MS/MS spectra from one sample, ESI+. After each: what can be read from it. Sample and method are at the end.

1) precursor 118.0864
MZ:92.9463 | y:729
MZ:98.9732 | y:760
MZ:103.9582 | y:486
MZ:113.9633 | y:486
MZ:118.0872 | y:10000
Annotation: The ion is C5H12NO2+. Observed at 12.9 min.

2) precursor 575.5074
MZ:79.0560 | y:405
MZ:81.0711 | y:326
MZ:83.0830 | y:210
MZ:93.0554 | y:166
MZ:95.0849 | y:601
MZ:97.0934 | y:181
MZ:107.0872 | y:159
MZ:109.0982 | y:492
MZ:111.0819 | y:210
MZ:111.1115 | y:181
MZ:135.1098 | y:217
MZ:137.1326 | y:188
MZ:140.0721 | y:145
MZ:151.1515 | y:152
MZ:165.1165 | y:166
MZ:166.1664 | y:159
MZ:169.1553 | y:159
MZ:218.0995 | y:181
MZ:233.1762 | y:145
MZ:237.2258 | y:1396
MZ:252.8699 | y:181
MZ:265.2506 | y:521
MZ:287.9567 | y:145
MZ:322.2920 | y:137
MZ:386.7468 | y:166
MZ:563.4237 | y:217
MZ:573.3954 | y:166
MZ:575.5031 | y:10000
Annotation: Tentative composition C37H67O4+. This scan alone may not settle the call. Observed at 7.8 min.

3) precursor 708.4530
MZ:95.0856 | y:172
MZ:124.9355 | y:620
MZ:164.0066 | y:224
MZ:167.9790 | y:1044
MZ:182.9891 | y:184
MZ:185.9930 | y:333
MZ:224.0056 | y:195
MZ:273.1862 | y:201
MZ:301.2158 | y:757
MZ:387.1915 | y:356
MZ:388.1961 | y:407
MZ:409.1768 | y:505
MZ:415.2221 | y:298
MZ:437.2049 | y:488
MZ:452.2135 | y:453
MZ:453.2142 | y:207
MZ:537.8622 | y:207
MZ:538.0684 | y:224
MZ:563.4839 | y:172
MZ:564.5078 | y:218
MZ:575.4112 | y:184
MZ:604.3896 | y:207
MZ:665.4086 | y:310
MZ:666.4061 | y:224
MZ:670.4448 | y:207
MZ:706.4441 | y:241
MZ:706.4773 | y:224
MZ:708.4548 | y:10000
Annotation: Precursor loses C3H6 to 666.4061. By mass alone: 95.0856 C7H11+. Observed at 9.8 min.

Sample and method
Organism: Escherichia coli
Instrument: maXis 4G
Preparation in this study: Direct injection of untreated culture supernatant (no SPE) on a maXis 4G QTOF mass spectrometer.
Run details: extract: untreated, no SPE; material: culture supernatant; setting: American Gut bloom isolates; method: direct injection, maXis 4G
Study: AMG Bloom Attack untreated supernatant
Repository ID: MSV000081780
